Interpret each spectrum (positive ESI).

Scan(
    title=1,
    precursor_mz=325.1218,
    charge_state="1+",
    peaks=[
    (55.0547,11.77,"C4H7+"),
    (100.0394,13.84,"C4H6NO2+"),
    (101.0599,24.78,"C5H9O2+"),
    (107.0493,14.21,"C7H7O+"),
    (127.0393,14.89,"C6H7O3+"),
    (128.0531,66.63,"C6H10NS+"),
    (152.0708,18.95,"C8H10NO2+"),
    (174.0586,100.00,"C7H12NO2S+"),
    (193.0977,13.00,"C10H13N2O2+"),
    (196.0974,50.94,"C10H14NO3+"),
    (198.1129,39.48,"C10H16NO3+"),
    (207.1132,23.22,"C11H15N2O2+"),
    (210.1129,11.11,"C11H16NO3+"),
    (225.1237,12.80,"C11H17N2O3+ (C4H4OS lost)"),
    (279.1168,12.31,"C14H19N2O2S+ (CH2O2 lost)"),
    (307.1516,14.42),
    (307.1662,39.82),
    (325.1223,63.31,"precursor")
]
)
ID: Ion formula probably C15H21N2O4S+. It comes off at 2.4 min.

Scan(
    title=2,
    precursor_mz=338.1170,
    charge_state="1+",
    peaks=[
    (122.0604,19.23,"C7H8NO+"),
    (130.0866,8.89,"C6H12NO2+"),
    (136.0761,11.90,"C8H10NO+"),
    (141.0485,7.40,"C6H9N2S+"),
    (143.0640,8.28,"C6H11N2S+"),
    (150.0552,10.40,"C8H8NO2+"),
    (160.0428,11.79,"C6H10NO2S+"),
    (179.0818,8.62,"C9H11N2O2+"),
    (187.0540,40.04,"C7H11N2O2S+"),
    (188.0619,100.00),
    (189.0702,32.86,"C7H13N2O2S+"),
    (201.0664,7.17,"C11H9N2O2+"),
    (232.0795,8.64,"C13H14NOS+"),
    (275.0850,21.80,"C14H15N2O2S+ (CH5NO2 lost)"),
    (293.0960,6.71,"C14H17N2O3S+ (CH3NO lost)"),
    (304.0641,11.03),
    (321.0907,42.55,"C15H17N2O4S+ (NH3 lost)"),
    (322.0942,9.61)
]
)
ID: C15H20N3O4S+; most likely C15H19N3O4S as [M+H]+. No structure assigned. Class: Carboxylic acids and derivatives. It comes off at 2.4 min.

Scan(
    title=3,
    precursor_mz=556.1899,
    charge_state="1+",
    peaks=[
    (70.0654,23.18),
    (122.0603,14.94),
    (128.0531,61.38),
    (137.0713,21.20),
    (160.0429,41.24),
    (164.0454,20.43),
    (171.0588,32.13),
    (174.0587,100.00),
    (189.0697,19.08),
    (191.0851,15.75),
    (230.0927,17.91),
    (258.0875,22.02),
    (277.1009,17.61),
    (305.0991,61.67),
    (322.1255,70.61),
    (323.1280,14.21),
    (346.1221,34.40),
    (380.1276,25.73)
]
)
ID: Small ions: 137.0713 C7H9N2O+, 122.0603 C7H8NO+, 70.0654 C4H8N+. Possible markers: 70.0654 (proline immonium). Formula candidates: C31H30N3O5S+ 0.08. It comes off at 2.4 min.

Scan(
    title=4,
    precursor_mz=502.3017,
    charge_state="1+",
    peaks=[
    (86.0965,33.47,"C5H12N+"),
    (141.0550,80.62,"C7H9O3+"),
    (169.1014,79.30,"C13H13+"),
    (171.1170,45.24,"C13H15+"),
    (187.1122,100.00,"C13H15O+"),
    (189.1277,36.30,"C13H17O+"),
    (195.1173,76.56,"C15H15+"),
    (197.1329,50.20,"C15H17+"),
    (213.1278,46.12,"C15H17O+"),
    (221.1328,83.54,"C17H17+"),
    (229.1593,45.65,"C16H21O+"),
    (239.1430,61.57,"C17H19O+"),
    (257.1536,64.70,"C17H21O2+"),
    (263.1432,61.38,"C19H19O+"),
    (281.1538,67.24),
    (299.1643,69.24),
    (317.1749,74.95),
    (335.1861,57.03)
]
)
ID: Ion formula probably C25H44NO9+. It comes off at 2.5 min.

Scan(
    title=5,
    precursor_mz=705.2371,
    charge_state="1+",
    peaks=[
    (107.0492,8.70,"C7H7O+"),
    (122.0602,100.00,"C7H8NO+"),
    (128.0531,14.36,"C6H10NS+"),
    (160.0428,36.87,"C6H10NO2S+"),
    (162.0550,10.06,"C9H8NO2+"),
    (174.0586,38.16,"C7H12NO2S+"),
    (189.0696,77.59),
    (191.0854,19.78),
    (217.0609,24.06),
    (229.0642,11.77),
    (254.0813,11.92),
    (311.1027,54.30),
    (312.1060,9.54),
    (323.1061,49.93),
    (338.1137,11.13),
    (339.0981,11.83),
    (349.0853,13.79),
    (366.1089,11.88)
]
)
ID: Tentatively CC1(C)SC(CNC(=O)C(NC(=O)C(NC(=O)C(N)c2ccc(O)cc2)C2NC(C(=O)O)C(C)(C)S2)c2ccc(O)cc2)NC1C(=O)O or a related isomer (C31H40N6O9S2, [M+H]+). Class: Carboxylic acids and derivatives. It comes off at 2.6 min.
Possible structures for C31H40N6O9S2 [M+H]+ (probability): CC1(C)SC(CNC(=O)C(NC(=O)C(NC(=O)C(N)c2ccc(O)cc2)C2NC(C(=O)O)C(C)(C)S2)c2ccc(O)cc2)NC1C(=O)O 38% | something else 62%

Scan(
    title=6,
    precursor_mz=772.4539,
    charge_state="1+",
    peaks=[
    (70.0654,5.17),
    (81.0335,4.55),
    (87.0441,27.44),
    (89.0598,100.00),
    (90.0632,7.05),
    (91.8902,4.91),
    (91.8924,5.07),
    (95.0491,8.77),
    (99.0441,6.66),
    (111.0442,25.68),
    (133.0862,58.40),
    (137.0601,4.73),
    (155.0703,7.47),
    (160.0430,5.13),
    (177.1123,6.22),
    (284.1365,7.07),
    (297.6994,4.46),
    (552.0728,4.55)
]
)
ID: Small ions: 155.0703 C8H11O3+, 133.0862 C6H13O3+, 111.0442 C6H7O2+, 99.0441 C5H7O2+, 95.0491 C6H7O+, 89.0598 C4H9O2+, 87.0441 C4H7O2+, 70.0654 C4H8N+. Possible markers: 133.0862 (polyethylene glycol unit), 89.0598 (polyethylene glycol unit). It comes off at 2.6 min.

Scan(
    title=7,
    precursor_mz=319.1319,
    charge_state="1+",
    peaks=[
    (57.0703,13.75,"C4H9+"),
    (95.0492,6.58,"C6H7O+"),
    (100.0394,11.12,"C4H6NO2+"),
    (102.0914,20.87,"C5H12NO+"),
    (114.0374,10.00,"C5H8NS+"),
    (128.0531,49.54,"C6H10NS+"),
    (143.1181,7.88,"C7H15N2O+"),
    (146.0636,8.56,"C6H12NOS+"),
    (160.0427,80.81,"C6H10NO2S+"),
    (174.0586,100.00,"C7H12NO2S+"),
    (175.0621,8.12),
    (217.0642,10.40,"C8H13N2O3S+"),
    (229.1370,10.25,"C11H21N2OS+ (C2H2O4 lost)"),
    (275.1424,67.92,"C12H23N2O3S+ (CO2 lost)"),
    (276.1457,11.21),
    (283.1541,6.63),
    (301.1205,5.93),
    (319.1321,15.03,"precursor")
]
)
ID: C13H23N2O5S+; most likely C13H22N2O5S as [M+H]+. No structure assigned. Class: Carboxylic acids and derivatives. It comes off at 2.7 min.

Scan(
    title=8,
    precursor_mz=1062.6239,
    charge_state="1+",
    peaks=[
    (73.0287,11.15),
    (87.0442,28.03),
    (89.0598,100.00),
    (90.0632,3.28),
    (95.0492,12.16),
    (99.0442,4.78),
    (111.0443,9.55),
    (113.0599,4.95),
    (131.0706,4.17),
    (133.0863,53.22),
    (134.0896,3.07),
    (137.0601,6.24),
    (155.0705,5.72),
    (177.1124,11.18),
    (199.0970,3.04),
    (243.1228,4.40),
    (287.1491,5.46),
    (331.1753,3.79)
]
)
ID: Small ions: 155.0705 C8H11O3+, 133.0863 C6H13O3+, 111.0443 C6H7O2+, 95.0492 C6H7O+, 89.0598 C4H9O2+, 87.0442 C4H7O2+, 73.0287 C3H5O2+. Possible markers: 133.0863 (polyethylene glycol unit), 89.0598 (polyethylene glycol unit). It comes off at 3.0 min.

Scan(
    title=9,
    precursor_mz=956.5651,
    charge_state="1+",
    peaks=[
    (69.0338,10.62,"C4H5O+"),
    (73.0287,5.34,"C3H5O2+"),
    (73.0651,3.88),
    (83.0493,4.82,"C5H7O+"),
    (87.0442,34.99,"C4H7O2+"),
    (89.0598,100.00,"C4H9O2+"),
    (90.0631,3.87),
    (95.0492,3.27),
    (99.0441,15.14,"C5H7O2+"),
    (111.0442,10.29,"C6H7O2+"),
    (113.0598,3.74),
    (117.0912,3.27),
    (125.0600,4.11,"C7H9O2+"),
    (131.0706,5.62,"C6H11O3+"),
    (133.0862,51.17,"C6H13O3+"),
    (137.0602,2.88),
    (155.0704,9.92,"C8H11O3+"),
    (177.1124,7.94,"C8H17O4+")
]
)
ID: Ion formula probably C42H86NO22+. It comes off at 3.1 min.
Possible structures for C42H82O22 [M+NH4]+ (probability): OCCOCCOCCOCCOCCOCCOCCOCCOCCOC1COC2C(OCCOCCOCCOCCOCCOCCOCCOCCOCCO)COC12 (in silico) 11% | something else 89%

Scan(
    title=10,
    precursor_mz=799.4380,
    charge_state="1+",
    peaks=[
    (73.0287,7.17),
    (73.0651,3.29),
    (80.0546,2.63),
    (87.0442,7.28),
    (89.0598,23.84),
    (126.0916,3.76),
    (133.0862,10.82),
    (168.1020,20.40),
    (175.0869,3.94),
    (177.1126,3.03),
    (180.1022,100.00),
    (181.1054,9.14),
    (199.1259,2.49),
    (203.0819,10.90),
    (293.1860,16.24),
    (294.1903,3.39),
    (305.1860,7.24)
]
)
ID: Small ions: 133.0862 C6H13O3+, 89.0598 C4H9O2+, 87.0442 C4H7O2+, 73.0287 C3H5O2+. Possible markers: 89.0598 (polyethylene glycol unit). It comes off at 4.1 min.

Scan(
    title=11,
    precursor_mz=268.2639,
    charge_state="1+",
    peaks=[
    (55.0547,10.55,"C4H7+"),
    (57.0703,12.25,"C4H9+"),
    (60.0448,13.82,"C2H6NO+"),
    (61.0401,10.96),
    (69.0702,41.53,"C5H9+"),
    (71.0858,11.66,"C5H11+"),
    (73.0399,53.71),
    (83.0857,32.57,"C6H11+"),
    (91.8917,11.30),
    (97.1012,25.95,"C7H13+"),
    (107.0856,8.40,"C8H11+"),
    (109.1013,24.35,"C8H13+"),
    (111.1171,16.48,"C8H15+"),
    (119.0858,8.34,"C9H11+"),
    (123.1170,8.28,"C9H15+"),
    (135.1170,11.11,"C10H15+"),
    (226.2529,27.98,"C15H32N+ (C2H2O lost)"),
    (268.2636,100.00,"precursor")
]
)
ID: The ion is C17H34NO+. A better scan would help confirm this. It comes off at 4.8 min.
Possible structures for C17H33NO [M+H]+ (probability): N-[(E)-pentadec-2-enyl]acetamide, CCCCCCCCCCCCC=CCNC(C)=O 11% | something else 89%

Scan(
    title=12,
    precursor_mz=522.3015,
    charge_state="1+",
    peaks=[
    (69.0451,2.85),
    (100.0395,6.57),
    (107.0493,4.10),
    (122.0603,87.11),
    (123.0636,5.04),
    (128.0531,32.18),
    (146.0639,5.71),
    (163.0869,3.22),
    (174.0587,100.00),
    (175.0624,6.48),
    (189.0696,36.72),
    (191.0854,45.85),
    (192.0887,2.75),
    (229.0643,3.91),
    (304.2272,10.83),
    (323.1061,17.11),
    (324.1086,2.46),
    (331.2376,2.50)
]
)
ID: Small ions: 122.0603 C7H8NO+, 100.0395 C4H6NO2+. It comes off at 4.9 min.

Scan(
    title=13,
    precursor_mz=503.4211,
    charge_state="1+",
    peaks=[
    (56.0339,25.51),
    (75.0266,12.65),
    (81.0699,22.41,"C6H9+"),
    (86.0966,38.48,"C5H12N+"),
    (89.0597,20.72),
    (91.8925,39.31),
    (95.0855,20.46,"C7H11+"),
    (110.8866,13.79),
    (128.1073,40.94,"C7H14NO+"),
    (145.1338,100.00,"C7H17N2O+"),
    (149.0602,20.41,"C9H9O2+"),
    (159.0443,33.47,"C10H7O2+"),
    (159.0506,14.42),
    (287.9567,14.47),
    (339.1228,15.25),
    (354.9651,15.62),
    (489.9322,16.27),
    (503.4232,17.79,"precursor")
]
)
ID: C31H55N2O3+; most likely C31H54N2O3 as [M+H]+. No structure assigned. It comes off at 5.1 min.

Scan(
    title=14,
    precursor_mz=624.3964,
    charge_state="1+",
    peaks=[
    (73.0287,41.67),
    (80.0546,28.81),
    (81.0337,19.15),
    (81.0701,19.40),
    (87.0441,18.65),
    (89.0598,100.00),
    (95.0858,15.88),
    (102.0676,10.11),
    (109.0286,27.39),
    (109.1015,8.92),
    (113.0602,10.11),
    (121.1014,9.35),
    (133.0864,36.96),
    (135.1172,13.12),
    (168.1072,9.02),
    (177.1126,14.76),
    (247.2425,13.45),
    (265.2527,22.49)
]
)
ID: Formula candidates: C30H58NO12+ 0.69. Under C30H58NO12+: fragments: 265.2527 C18H33O+, 247.2425 C18H31+, 177.1126 C8H17O4+, 135.1172 C10H15+, 133.0864 C6H13O3+, 121.1014 C9H13+, 113.0602 C6H9O2+, 109.1015 C8H13+, 109.0286 C6H5O2+, 95.0858 C7H11+, 89.0598 C4H9O2+, 87.0441 C4H7O2+, 81.0701 C6H9+, 81.0337 C5H5O+, 73.0287 C3H5O2+. It comes off at 5.3 min.

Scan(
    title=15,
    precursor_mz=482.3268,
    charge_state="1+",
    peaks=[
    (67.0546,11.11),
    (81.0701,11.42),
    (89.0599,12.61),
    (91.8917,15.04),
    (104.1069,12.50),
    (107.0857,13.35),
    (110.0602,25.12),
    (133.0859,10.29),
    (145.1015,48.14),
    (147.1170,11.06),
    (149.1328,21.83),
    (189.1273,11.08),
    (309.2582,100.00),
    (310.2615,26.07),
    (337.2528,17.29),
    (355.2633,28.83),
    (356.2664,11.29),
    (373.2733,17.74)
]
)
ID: Small ions: 149.1328 C11H17+, 147.1170 C11H15+, 145.1015 C11H13+, 133.0859 C6H13O3+, 110.0602 C6H8NO+, 107.0857 C8H11+, 104.1069 C5H14NO+, 89.0599 C4H9O2+, 81.0701 C6H9+, 67.0546 C5H7+. It comes off at 5.3 min.

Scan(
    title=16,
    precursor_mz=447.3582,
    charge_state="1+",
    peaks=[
    (55.0548,6.23,"C4H7+"),
    (90.9767,5.23),
    (91.8897,3.70),
    (91.8922,5.25),
    (95.0857,6.29,"C7H11+"),
    (101.0598,3.38),
    (109.0763,100.00,"C6H9N2+"),
    (110.0603,9.99,"C6H8NO+"),
    (110.0797,5.42),
    (145.0607,3.38),
    (149.0965,29.05,"C10H13O+"),
    (151.0754,5.21,"C9H11O2+"),
    (189.1279,14.54,"C13H17O+"),
    (190.1311,4.03),
    (329.2954,3.82),
    (347.3064,8.79,"C22H39N2O+"),
    (413.3030,4.48),
    (447.3582,57.03,"precursor")
]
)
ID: C27H47N2O3+; most likely C27H46N2O3 as [M+H]+. No structure assigned. It comes off at 5.4 min.

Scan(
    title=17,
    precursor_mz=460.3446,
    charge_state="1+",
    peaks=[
    (69.0702,17.13,"C5H9+"),
    (81.0701,22.45,"C6H9+"),
    (83.0857,8.91,"C6H11+"),
    (88.0394,21.18,"C3H6NO2+"),
    (95.0856,21.68,"C7H11+"),
    (109.1014,13.95,"C8H13+"),
    (119.0859,41.58,"C9H11+"),
    (137.0601,60.69,"C8H9O2+"),
    (161.0598,9.99,"C10H9O2+"),
    (163.0755,13.23,"C10H11O2+"),
    (165.0912,74.66,"C10H13O2+"),
    (175.0757,10.16,"C11H11O2+"),
    (180.1022,9.52,"C10H14NO2+"),
    (187.0760,27.61,"C12H11O2+"),
    (205.1226,47.83,"C13H17O2+"),
    (414.3370,48.58,"C27H44NO2+ (CH2O2 lost)"),
    (415.3404,12.18),
    (460.3427,100.00,"precursor")
]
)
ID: Ion formula probably C28H46NO4+. It comes off at 5.4 min.

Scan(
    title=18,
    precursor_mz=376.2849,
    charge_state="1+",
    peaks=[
    (57.0704,2.57),
    (67.0547,2.89),
    (72.0811,80.52,"C4H10N+"),
    (73.0844,3.00),
    (74.0967,3.51,"C4H12N+"),
    (81.0701,3.21),
    (90.9768,2.38),
    (95.0856,2.60),
    (97.0648,2.35),
    (107.0493,3.33,"C7H7O+"),
    (123.0442,24.83,"C7H7O2+"),
    (135.1170,2.56),
    (137.1332,2.47),
    (147.0807,2.76),
    (149.0598,4.64,"C9H9O2+"),
    (163.0755,4.10,"C10H11O2+"),
    (337.1048,6.20),
    (376.2849,100.00,"precursor")
]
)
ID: Ion formula probably C23H38NO3+. It comes off at 5.5 min.

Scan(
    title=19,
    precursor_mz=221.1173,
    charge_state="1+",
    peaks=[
    (57.0340,3.48),
    (58.0656,50.73),
    (59.0735,4.69),
    (90.9767,33.35),
    (91.0543,15.32,"C7H7+"),
    (95.0493,2.33),
    (105.0337,100.00,"C7H5O+"),
    (106.0370,7.91),
    (119.0494,57.03,"C8H7O+"),
    (123.0808,2.31),
    (135.0443,17.53,"C8H7O2+ (C5H10O lost)"),
    (139.9636,3.27),
    (140.9621,3.25),
    (163.0390,13.33,"C9H7O3+ (C4H10 lost)"),
    (163.0755,43.19,"C10H11O2+ (C3H6O lost)"),
    (164.0791,4.46),
    (178.1230,56.93),
    (198.9793,2.14)
]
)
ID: C13H17O3+; most likely C13H16O3 as [M+H]+. No structure assigned. It comes off at 5.7 min.

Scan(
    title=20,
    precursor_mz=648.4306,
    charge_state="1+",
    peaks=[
    (57.0704,15.80,"C4H9+"),
    (71.0859,12.44,"C5H11+"),
    (73.0288,18.40,"C3H5O2+"),
    (73.0652,9.21,"C4H9O+"),
    (80.0547,14.07),
    (81.0701,11.32,"C6H9+"),
    (85.1013,16.03,"C6H13+"),
    (87.0442,48.78,"C4H7O2+"),
    (89.0598,100.00,"C4H9O2+"),
    (95.0857,8.31,"C7H11+"),
    (103.0391,61.43,"C4H7O3+"),
    (131.0707,10.47,"C6H11O3+"),
    (133.0862,55.47,"C6H13O3+"),
    (177.1126,18.19,"C8H17O4+"),
    (254.1392,7.75,"C13H20NO4+"),
    (334.6945,7.86),
    (400.4331,7.68),
    (487.2717,8.83)
]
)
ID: C33H62NO11+; most likely C33H58O11 as [M+NH4]+. No structure assigned. A better scan would help confirm this. It comes off at 5.9 min.
Possible structures for C33H58O11 [M+NH4]+ (probability): CCCCCCCCCc1ccc(OCCOCCOCCOCCOCCOCCOCCOCCOCC(=O)O)cc1 (in silico) 8% | CCC(C)CCC(CC)c1ccc(OCCOCCOCCOCCOCCOCCOCCOCCOCC(=O)O)cc1 3% | something else 89%

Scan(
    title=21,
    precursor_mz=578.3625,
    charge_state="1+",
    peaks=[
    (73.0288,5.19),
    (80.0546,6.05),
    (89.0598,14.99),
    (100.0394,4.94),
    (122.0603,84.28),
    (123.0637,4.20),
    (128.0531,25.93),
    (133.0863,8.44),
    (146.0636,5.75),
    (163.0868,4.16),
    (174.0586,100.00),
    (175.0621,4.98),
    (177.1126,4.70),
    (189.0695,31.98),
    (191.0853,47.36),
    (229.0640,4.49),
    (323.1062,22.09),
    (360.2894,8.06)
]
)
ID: Small ions: 133.0863 C6H13O3+, 122.0603 C7H8NO+, 89.0598 C4H9O2+, 73.0288 C3H5O2+. Formula candidates: C31H52N3O5S+ 0.42. It comes off at 6.1 min.

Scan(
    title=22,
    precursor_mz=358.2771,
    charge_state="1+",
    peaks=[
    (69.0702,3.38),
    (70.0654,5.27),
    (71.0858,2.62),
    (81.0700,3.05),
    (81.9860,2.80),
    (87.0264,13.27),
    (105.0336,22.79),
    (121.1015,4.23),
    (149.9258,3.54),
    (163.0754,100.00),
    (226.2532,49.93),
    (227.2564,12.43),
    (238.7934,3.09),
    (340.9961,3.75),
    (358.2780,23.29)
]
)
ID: Formula candidates: C20H40NO2S+ 0.69. If right, neutral C20H39NO2S, [M+H]+. Under C20H40NO2S+: fragment formulas: 226.2532 C15H32N+, 121.1015 C9H13+, 105.0336 C7H5O+, 87.0264 C4H7S+, 70.0654 C4H8N+. It comes off at 6.2 min.

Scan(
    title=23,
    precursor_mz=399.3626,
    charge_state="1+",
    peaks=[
    (55.0548,6.21,"C4H7+"),
    (57.0705,6.82,"C4H9+"),
    (71.0859,8.56,"C5H11+"),
    (95.0856,13.07,"C7H11+"),
    (109.1015,11.24,"C8H13+"),
    (111.0446,6.06),
    (121.0650,100.00,"C8H9O+"),
    (121.1014,5.85,"C9H13+"),
    (128.9537,14.18),
    (135.0810,10.46,"C9H11O+"),
    (135.9344,6.50),
    (138.0916,28.15),
    (175.1121,12.67,"C12H15O+"),
    (311.2948,11.16),
    (331.1855,5.88),
    (336.4186,6.65),
    (343.2225,7.71),
    (381.3160,8.45)
]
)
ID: C28H47O+; most likely C28H46O as [M+H]+. No structure assigned. It comes off at 6.5 min.

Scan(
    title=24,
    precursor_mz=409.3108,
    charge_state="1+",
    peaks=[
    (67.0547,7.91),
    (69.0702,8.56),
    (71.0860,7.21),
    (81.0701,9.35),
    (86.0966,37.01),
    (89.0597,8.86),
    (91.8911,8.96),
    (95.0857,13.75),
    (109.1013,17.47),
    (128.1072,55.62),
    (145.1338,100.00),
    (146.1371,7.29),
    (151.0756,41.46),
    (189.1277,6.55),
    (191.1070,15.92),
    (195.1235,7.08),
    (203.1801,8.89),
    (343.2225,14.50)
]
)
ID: Small ions: 145.1338 C7H17N2O+, 128.1072 C7H14NO+, 109.1013 C8H13+, 95.0857 C7H11+, 89.0597 C4H9O2+, 86.0966 C5H12N+, 81.0701 C6H9+, 71.0860 C5H11+, 69.0702 C5H9+, 67.0547 C5H7+. Possible markers: 86.0966 (leucine or isoleucine immonium). It comes off at 6.5 min.

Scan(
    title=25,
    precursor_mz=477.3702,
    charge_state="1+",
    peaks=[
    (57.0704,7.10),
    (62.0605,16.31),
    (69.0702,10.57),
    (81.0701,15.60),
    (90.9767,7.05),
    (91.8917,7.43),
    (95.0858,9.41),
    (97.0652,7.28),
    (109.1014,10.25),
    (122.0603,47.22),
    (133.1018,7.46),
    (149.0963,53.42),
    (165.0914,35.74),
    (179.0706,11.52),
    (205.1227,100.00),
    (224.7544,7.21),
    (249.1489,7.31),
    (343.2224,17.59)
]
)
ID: Small ions: 149.0963 C10H13O+, 133.1018 C10H13+, 122.0603 C7H8NO+, 109.1014 C8H13+, 97.0652 C6H9O+, 95.0858 C7H11+, 81.0701 C6H9+, 69.0702 C5H9+, 62.0605 C2H8NO+, 57.0704 C4H9+. Formula candidates: C28H49N2O4+ 0.27. It comes off at 6.5 min.

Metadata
Species: Homo sapiens
Instrument: Q Exactive
Study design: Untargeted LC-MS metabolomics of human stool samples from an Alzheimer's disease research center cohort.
Material: stool
Project: U19 Stanford ADRC Samples
Keywords: metabolomics, stool samples
Accession: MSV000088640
